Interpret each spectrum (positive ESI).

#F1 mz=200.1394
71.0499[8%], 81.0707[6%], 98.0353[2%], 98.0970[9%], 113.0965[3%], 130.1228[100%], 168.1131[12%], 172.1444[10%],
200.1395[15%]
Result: Likely formula C9H17N3O2 ([M+H]+, ion C9H18N3O2+). Confidence 0.83. Collision energy 27.5.
Fragment ions: 71.0499 C4H7O+ (C5H11N3O lost) | 81.0707 C6H9+ (C3H9N3O2 lost) | 98.0970 C6H12N+ (C3H6N2O2 lost) | 130.1228 C7H16NO+ (C2H2N2O lost) | 168.1131 C8H14N3O+ (CH4O lost) | 172.1444 C8H18N3O+ (CO lost) | 200.1395 C9H18N3O2+ (precursor)

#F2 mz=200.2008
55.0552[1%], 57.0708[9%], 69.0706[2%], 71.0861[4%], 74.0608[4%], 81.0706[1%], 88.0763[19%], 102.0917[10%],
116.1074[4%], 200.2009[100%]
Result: Likely Dodecanamide, CCCCCCCCCCCC(N)=O or a close isomer (C12H25NO, [M+H]+). Class: Fatty Acyls. Confidence 0.76. Collision energy 27.5.
Possible structures for C12H25NO [M+H]+ (probability): Dodecanamide, CCCCCCCCCCCC(N)=O: 0.76 | not listed: 0.24
Fragment ions: 55.0552 C4H7+ (C8H19NO lost) | 57.0708 C4H9+ (C8H17NO lost) | 69.0706 C5H9+ (C7H17NO lost) | 71.0861 C5H11+ (C7H15NO lost) | 74.0608 C3H8NO+ (C9H18 lost) | 81.0706 C6H9+ (C6H17NO lost) | 88.0763 C4H10NO+ (C8H16 lost) | 102.0917 C5H12NO+ (C7H14 lost) | 116.1074 C6H14NO+ (C6H12 lost) | 200.2009 C12H26NO+ (precursor)

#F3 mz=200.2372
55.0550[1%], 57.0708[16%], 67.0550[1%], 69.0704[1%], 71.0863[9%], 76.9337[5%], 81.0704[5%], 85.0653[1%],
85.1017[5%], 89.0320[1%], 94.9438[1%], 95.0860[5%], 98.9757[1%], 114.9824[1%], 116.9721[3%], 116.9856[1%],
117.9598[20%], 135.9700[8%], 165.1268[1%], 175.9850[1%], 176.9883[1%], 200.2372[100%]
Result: The ion is C13H30N+. Collision energy 27.5.

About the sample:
Organism listed for the study: Astragalus membranaceus
Instrument: Q Exactive
Project: Reference metabolome of Astragalus membranaceus, several tissues, redundant spectra removed
